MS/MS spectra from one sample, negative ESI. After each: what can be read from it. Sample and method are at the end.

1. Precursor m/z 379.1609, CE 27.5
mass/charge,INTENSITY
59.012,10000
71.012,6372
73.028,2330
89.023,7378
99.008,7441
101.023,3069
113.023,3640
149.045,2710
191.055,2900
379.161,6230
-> Tentative composition C16H27O10-. This spectrum alone may not be enough to confirm it.

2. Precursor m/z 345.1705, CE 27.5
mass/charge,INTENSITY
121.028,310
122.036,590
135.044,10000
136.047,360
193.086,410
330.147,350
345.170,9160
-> Likely formula C20H26O5 ([M-H]-, ion C20H25O5-).

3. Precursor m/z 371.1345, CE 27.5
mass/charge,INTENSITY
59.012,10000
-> Tentative composition C17H23O9-.

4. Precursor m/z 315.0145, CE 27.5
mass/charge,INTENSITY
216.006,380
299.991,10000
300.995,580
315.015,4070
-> Tentatively 3-O-methylellagic acid, COc1c(O)cc2c(=O)oc3c(O)c(O)cc4c(=O)oc1c2c34 or a related isomer (C15H8O8, [M-H]-). Estimated probability 0.51.
Chance of each structure for C15H8O8 [M-H]-: 3-O-methylellagic acid, COc1c(O)cc2c(=O)oc3c(O)c(O)cc4c(=O)oc1c2c34, p=0.28 | COc1cc2c(=O)oc3c(O)c(O)cc4c(=O)oc(c1O)c2c34, p=0.11 | COc1c(O)cc2oc(=O)c3cc(O)c(O)c4oc(=O)c1c2c43 (in silico), p=0.07 | not listed, p=0.54

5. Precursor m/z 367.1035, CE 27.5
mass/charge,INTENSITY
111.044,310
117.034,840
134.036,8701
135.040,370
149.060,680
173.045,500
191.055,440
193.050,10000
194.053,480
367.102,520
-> Tentative composition C17H19O9-. This spectrum alone may not be enough to confirm it. Estimated probability 0.57.
Peaks: 191.055 C7H11O6- | 193.050 C10H9O4- | 367.102 C17H19O9- (precursor)
Chance of each structure for C17H20O9 [M-H]-: 3-O-Feruloylquinic acid, COc1cc(C=CC(=O)OC2CC(O)(C(=O)O)CC(O)C2O)ccc1O, p=0.20 | 4-Feruloylquinic acid, COc1cc(C=CC(=O)OC2C(O)CC(O)(C(=O)O)CC2O)ccc1O, p=0.13 | COc1ccc(C=CC(=O)OC2C(O)CC(O)(C(=O)O)CC2O)cc1O, p=0.07 | COc1ccc(C=CC(=O)OC2CC(O)(C(=O)O)CC(O)C2O)cc1O, p=0.05 | Methyl chlorogenate, COC(=O)C1(O)CC(O)C(O)C(OC(=O)C=Cc2ccc(O)c(O)c2)C1, p=0.04 | not listed, p=0.51

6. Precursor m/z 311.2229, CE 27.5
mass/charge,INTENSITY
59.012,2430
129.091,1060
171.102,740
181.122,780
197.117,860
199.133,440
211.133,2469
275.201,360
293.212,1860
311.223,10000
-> Tentative composition C18H31O4-. This spectrum alone may not be enough to confirm it.

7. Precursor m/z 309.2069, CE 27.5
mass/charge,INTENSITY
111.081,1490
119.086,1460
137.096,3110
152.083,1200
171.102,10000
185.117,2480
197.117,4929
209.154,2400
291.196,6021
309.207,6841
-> Tentative composition C18H29O4-. This spectrum alone may not be enough to confirm it.

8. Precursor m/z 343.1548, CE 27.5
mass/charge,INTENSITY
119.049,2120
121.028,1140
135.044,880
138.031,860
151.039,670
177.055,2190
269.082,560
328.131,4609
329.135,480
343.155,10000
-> Likely formula C20H24O5 ([M-H]-, ion C20H23O5-).

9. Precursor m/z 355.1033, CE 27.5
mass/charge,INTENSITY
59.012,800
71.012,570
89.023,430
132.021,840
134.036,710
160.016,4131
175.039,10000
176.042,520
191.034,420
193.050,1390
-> Tentative composition C16H19O9-. This spectrum alone may not be enough to confirm it.

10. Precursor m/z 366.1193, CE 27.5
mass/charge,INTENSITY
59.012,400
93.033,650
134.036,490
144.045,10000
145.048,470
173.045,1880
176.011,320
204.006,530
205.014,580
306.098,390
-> Likely formula C15H17NO6 ([M+CH3COO]-, ion C17H20NO8-).

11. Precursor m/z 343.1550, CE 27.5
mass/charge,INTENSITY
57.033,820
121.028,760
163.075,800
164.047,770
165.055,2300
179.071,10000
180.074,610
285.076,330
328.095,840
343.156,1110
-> Likely formula C20H24O5 ([M-H]-, ion C20H23O5-).

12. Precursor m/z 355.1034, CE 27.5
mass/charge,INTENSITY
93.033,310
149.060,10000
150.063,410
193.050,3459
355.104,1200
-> Likely formula C16H20O9 ([M-H]-, ion C16H19O9-).

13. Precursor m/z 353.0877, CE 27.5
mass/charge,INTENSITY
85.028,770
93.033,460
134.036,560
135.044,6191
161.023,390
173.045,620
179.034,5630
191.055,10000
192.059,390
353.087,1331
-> Tentative composition C16H17O9-. This spectrum alone may not be enough to confirm it.

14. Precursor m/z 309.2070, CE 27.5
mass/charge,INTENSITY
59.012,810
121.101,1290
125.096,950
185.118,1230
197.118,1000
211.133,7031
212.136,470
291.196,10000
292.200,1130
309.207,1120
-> Tentative composition C18H29O4-. This spectrum alone may not be enough to confirm it. Estimated probability 0.56.
Peaks: 185.118 C10H17O3- | 197.118 C11H17O3- | 211.133 C12H19O3- | 291.196 C18H27O3- | 309.207 C18H29O4- (precursor)

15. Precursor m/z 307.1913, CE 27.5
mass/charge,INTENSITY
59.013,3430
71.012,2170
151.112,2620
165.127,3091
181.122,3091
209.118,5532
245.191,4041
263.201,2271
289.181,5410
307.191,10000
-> Precursor loses H2O to 289.181, CO2 to 263.201.

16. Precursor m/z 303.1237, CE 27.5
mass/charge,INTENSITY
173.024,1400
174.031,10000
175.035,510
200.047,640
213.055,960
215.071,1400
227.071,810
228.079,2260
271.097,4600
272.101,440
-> Likely formula C17H20O5 ([M-H]-, ion C17H19O5-).

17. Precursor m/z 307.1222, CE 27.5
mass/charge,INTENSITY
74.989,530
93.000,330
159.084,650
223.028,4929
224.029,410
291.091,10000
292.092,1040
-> Ranked ion formulas (unconfirmed): C13H23O6S- (47% of fragment height); C16H20ClN2O2- (50% of fragment height).

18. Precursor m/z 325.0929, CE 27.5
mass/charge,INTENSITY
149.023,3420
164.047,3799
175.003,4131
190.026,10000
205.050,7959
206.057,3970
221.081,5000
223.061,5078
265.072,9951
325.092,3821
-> Tentative composition C15H17O8-. This spectrum alone may not be enough to confirm it. Estimated probability 0.66.
Peaks: 190.026 C10H6O4-• | 205.050 C11H9O4- | 221.081 C12H13O4- | 223.061 C11H11O5- | 265.072 C13H13O6- | 325.092 C15H17O8- (precursor)

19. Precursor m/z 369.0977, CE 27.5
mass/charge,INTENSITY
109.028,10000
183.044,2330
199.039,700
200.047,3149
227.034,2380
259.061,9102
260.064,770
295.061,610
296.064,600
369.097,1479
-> Likely formula C20H18O7 ([M-H]-, ion C20H17O7-). Estimated probability 0.99.
Peaks: 183.044 C12H7O2- | 227.034 C13H7O4- | 259.061 C14H11O5- | 295.061 C17H11O5- | 369.097 C20H17O7- (precursor)

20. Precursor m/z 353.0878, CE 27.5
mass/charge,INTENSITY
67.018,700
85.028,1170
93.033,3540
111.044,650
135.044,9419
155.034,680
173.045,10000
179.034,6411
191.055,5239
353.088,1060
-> Tentative composition C16H17O9-. This spectrum alone may not be enough to confirm it.

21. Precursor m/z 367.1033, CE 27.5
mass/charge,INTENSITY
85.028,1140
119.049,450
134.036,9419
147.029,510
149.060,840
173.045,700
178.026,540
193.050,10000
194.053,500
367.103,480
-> Tentative composition C17H19O9-. This spectrum alone may not be enough to confirm it.

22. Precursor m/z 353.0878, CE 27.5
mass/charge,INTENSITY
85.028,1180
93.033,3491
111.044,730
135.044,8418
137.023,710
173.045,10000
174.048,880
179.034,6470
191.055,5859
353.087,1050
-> Tentative composition C16H17O9-. This spectrum alone may not be enough to confirm it.

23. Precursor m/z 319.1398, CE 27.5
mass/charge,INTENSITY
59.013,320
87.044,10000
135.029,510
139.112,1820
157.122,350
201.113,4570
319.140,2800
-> Likely formula C14H24O8 ([M-H]-, ion C14H23O8-).

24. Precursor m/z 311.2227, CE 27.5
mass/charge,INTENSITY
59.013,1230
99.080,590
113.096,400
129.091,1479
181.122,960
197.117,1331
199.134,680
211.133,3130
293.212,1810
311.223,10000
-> Tentative composition C18H31O4-. This spectrum alone may not be enough to confirm it.

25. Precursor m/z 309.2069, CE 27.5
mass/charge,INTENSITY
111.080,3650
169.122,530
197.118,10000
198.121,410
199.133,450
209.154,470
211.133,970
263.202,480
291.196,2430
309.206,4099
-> Tentative composition C18H29O4-. This spectrum alone may not be enough to confirm it. Estimated probability 0.72.
Peaks: 197.118 C11H17O3- | 199.133 C11H19O3- | 211.133 C12H19O3- | 263.202 C17H27O2- | 291.196 C18H27O3- | 309.206 C18H29O4- (precursor)

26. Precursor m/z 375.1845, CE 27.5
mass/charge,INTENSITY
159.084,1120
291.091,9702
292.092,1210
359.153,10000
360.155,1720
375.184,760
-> Ranked ion formulas (unconfirmed): C21H28ClN2O2- (56% of fragment height); C18H31O6S- (58% of fragment height).

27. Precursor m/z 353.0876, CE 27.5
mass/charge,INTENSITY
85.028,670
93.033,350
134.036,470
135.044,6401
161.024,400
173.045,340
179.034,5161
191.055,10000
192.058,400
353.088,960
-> Tentative composition C16H17O9-. This spectrum alone may not be enough to confirm it.

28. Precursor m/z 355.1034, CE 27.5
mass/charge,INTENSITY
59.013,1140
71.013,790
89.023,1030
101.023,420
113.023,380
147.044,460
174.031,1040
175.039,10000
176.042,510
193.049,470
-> Tentative composition C16H19O9-. This spectrum alone may not be enough to confirm it.

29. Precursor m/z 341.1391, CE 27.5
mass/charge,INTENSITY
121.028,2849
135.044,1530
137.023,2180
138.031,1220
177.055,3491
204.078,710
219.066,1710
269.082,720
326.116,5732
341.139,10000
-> Likely formula C20H22O5 ([M-H]-, ion C20H21O5-).

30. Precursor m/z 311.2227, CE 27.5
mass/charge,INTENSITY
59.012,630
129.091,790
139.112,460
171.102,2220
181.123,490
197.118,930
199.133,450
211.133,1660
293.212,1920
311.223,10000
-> Tentative composition C18H31O4-. This spectrum alone may not be enough to confirm it. Estimated probability 0.78.
Peaks: 181.123 C11H17O2- | 197.118 C11H17O3- | 211.133 C12H19O3- | 293.212 C18H29O3- | 311.223 C18H31O4- (precursor)
Chance of each structure for C18H32O4 [M-H]-: CCCCCC1OC1CC1OC1CCCCCCCC(=O)O, p=0.17 | not listed, p=0.83

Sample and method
Species named by the depositors: Carya illinoinensis
Mass spectrometer: Q Exactive
Title: Reference metabolome of Carya illinoinensis, several tissues, redundant spectra removed
